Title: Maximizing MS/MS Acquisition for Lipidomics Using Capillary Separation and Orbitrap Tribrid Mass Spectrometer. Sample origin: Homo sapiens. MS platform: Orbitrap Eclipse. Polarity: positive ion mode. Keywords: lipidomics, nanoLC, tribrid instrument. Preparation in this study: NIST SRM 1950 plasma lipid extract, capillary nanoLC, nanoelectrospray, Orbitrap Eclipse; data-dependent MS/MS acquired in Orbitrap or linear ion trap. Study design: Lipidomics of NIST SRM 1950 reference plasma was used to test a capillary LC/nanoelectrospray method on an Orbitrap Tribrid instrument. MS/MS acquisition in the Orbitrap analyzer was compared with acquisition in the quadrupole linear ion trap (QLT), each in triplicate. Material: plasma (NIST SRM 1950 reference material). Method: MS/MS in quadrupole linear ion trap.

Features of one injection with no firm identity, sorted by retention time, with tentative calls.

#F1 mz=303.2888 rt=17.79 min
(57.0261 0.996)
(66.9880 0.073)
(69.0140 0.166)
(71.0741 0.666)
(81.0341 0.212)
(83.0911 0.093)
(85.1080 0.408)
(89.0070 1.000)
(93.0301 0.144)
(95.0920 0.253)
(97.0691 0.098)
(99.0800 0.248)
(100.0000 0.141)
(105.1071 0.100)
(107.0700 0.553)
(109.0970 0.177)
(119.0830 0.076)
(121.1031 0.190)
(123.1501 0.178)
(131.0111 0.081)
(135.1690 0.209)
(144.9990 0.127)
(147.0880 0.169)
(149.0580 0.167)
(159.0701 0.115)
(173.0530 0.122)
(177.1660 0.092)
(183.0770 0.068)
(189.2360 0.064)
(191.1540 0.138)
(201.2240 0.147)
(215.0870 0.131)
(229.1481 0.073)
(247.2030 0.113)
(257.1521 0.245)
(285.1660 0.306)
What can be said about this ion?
No confident formula. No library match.

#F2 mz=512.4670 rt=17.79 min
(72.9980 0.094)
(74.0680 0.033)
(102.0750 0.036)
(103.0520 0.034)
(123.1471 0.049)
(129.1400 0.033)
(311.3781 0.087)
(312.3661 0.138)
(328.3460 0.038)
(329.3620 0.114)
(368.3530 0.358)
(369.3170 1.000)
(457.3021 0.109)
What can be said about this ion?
Ion formula C31H62NO4+; adduct and structure open. A better scan would help confirm this. Much of the strong signal is not assigned to this ion.

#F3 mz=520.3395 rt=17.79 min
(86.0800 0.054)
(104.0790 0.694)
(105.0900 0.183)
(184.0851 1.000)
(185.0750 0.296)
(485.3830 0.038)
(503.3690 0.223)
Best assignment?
Best ion formula, uncertain: C26H51NO7P+. Much of the strong signal is not assigned to this ion.

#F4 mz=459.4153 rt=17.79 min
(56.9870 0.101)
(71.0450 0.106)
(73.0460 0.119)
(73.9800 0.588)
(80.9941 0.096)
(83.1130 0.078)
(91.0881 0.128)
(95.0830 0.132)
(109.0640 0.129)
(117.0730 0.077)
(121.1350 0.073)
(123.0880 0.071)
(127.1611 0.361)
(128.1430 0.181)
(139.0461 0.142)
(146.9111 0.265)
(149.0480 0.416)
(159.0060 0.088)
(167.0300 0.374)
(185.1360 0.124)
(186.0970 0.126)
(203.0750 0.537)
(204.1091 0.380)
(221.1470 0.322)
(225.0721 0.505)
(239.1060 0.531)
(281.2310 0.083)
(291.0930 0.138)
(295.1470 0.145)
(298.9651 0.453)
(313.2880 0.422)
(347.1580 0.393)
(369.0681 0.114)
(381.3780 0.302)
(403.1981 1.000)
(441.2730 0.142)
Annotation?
No confident formula. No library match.

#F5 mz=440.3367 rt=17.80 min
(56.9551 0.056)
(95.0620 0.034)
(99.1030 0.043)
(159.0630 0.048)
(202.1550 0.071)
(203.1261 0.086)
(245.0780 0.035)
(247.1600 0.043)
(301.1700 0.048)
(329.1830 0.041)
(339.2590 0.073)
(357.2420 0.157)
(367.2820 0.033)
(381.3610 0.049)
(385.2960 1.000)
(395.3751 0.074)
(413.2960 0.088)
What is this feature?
Tentative formulas, best first: C25H46NO5+ (score 0.09, explains 27%). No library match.

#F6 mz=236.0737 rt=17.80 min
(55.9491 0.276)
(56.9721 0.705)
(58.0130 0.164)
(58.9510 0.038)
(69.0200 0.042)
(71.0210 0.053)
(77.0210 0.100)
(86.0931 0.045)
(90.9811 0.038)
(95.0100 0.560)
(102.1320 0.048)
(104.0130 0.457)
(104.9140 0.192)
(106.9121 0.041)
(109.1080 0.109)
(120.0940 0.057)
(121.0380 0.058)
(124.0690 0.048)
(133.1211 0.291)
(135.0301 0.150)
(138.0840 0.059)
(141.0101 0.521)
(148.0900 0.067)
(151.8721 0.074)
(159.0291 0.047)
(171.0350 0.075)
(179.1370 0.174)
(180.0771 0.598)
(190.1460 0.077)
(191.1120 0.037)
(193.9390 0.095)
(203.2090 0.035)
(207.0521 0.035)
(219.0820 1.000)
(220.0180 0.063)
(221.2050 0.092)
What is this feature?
Best ion formula, uncertain: C12H14NO2S+. A better scan would help confirm this. Much of the strong signal is not assigned to this ion.

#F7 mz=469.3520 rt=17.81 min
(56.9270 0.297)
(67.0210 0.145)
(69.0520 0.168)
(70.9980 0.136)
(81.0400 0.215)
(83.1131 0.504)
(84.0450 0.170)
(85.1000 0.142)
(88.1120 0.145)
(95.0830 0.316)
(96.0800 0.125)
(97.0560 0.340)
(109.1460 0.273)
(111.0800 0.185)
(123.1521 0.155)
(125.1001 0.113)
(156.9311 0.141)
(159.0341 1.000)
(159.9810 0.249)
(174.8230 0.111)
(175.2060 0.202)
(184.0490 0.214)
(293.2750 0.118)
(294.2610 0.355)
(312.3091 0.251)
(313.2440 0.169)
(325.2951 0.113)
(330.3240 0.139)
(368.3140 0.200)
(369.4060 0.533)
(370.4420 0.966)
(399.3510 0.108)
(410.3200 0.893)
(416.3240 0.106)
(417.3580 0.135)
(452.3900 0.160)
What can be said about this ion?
No confident formula. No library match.

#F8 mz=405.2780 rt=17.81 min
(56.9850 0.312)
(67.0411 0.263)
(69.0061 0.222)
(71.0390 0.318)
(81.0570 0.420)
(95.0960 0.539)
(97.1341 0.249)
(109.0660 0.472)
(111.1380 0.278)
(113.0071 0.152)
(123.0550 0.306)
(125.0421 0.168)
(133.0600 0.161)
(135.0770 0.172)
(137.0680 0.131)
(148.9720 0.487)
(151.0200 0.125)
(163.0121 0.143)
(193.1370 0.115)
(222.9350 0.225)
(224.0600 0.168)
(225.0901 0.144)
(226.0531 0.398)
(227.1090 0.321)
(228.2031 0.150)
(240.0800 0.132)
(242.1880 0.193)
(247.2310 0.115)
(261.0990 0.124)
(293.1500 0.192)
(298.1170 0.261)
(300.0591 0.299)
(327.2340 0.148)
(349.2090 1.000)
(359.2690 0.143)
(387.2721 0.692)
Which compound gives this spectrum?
No confident formula. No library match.

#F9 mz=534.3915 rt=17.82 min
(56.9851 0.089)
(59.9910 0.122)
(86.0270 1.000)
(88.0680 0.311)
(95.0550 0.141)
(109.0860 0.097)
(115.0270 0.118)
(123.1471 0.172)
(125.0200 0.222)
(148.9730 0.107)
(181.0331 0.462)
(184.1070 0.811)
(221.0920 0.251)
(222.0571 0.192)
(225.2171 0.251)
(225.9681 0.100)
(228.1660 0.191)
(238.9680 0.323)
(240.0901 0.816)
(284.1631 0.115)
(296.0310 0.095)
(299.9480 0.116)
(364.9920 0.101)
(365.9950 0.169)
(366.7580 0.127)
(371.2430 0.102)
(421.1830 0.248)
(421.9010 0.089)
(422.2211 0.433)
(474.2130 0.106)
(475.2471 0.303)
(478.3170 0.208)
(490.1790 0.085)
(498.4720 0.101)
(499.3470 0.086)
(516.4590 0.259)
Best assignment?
Best ion formula, uncertain: C28H57NO6P+. A better scan would help confirm this.

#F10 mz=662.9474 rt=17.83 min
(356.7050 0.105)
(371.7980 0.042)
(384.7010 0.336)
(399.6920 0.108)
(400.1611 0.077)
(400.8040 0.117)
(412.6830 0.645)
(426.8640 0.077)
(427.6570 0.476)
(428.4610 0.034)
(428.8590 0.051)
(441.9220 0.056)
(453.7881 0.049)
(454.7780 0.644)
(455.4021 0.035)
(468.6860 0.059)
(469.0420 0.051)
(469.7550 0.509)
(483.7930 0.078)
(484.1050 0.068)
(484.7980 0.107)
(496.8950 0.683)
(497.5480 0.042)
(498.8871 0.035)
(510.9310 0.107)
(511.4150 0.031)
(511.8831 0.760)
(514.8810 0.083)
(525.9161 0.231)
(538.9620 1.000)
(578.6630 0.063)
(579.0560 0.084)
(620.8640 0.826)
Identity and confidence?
Reads as inorganic or metal-containing ion. Estimated probability 0.65.

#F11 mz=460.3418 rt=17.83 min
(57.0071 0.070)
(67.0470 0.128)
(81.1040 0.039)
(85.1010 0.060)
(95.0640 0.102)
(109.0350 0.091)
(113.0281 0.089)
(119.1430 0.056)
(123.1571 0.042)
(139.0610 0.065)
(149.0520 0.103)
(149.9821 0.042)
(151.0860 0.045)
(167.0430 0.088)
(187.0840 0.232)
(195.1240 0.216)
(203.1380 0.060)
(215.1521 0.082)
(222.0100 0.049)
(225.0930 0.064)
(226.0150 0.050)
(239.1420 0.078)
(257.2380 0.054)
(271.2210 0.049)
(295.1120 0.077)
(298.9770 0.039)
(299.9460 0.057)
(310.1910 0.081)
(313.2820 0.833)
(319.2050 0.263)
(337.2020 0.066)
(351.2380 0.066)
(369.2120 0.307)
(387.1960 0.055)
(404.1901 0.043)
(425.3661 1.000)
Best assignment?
Main product ions: 239.1420 C17H19O+, 85.1010 C6H13+. Best ion formula, uncertain: C28H46NO4+. Much of the strong signal is not assigned to this ion.

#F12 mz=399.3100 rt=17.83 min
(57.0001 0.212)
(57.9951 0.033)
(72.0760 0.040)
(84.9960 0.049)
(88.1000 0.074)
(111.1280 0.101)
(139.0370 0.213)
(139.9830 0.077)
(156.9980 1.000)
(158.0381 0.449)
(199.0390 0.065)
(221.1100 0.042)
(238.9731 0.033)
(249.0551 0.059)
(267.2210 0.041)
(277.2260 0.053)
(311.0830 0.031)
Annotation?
Best ion formula, uncertain: C23H43O5+. A better scan would help confirm this. Much of the strong signal is not assigned to this ion.

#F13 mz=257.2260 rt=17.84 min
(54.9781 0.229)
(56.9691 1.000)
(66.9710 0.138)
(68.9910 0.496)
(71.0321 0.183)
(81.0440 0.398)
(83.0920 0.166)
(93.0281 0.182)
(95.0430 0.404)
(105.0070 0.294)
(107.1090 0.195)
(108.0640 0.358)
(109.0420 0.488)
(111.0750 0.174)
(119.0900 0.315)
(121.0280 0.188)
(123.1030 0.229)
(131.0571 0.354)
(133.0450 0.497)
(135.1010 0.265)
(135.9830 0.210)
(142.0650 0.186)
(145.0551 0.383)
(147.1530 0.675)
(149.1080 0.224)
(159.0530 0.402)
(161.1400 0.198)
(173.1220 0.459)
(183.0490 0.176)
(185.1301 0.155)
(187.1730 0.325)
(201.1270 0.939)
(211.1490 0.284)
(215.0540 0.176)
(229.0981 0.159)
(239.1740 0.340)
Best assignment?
No confident formula. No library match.

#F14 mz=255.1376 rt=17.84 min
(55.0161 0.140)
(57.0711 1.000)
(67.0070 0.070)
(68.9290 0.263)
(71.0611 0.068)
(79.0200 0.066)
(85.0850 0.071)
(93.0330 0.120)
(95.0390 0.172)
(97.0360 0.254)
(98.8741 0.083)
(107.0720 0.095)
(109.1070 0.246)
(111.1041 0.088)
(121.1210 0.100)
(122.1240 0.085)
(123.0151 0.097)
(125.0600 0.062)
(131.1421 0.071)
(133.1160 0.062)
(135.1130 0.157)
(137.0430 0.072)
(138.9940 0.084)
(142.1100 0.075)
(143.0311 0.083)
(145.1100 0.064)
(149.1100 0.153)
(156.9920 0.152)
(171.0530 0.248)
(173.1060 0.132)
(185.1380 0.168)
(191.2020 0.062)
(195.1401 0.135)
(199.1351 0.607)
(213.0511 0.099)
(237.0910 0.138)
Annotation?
No confident formula. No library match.

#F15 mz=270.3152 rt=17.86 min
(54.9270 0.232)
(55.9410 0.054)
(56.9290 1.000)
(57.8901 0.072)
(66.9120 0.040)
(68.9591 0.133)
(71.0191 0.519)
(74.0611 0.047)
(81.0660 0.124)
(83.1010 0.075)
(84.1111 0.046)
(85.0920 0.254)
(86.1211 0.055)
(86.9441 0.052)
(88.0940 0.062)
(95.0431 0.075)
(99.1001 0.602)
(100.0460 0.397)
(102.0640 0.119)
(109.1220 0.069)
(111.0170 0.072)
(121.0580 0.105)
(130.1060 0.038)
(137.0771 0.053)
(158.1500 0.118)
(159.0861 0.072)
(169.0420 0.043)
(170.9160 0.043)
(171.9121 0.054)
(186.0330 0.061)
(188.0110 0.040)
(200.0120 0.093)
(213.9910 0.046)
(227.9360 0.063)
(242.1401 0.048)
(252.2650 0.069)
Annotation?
Best ion formula, uncertain: C18H40N+. Much of the strong signal is not assigned to this ion.

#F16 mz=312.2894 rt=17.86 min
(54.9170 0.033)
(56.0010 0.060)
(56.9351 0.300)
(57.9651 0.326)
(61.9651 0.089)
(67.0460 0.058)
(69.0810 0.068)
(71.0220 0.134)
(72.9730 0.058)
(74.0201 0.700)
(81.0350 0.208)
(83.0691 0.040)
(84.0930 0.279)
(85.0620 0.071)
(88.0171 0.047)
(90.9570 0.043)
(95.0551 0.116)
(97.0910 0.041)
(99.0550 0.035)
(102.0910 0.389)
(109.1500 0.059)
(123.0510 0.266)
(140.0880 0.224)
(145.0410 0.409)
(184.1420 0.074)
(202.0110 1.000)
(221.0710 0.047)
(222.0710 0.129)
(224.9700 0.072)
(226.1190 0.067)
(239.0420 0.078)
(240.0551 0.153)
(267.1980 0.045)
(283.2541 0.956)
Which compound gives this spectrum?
Best ion formula, uncertain: C19H38NO2+. Much of the strong signal is not assigned to this ion.
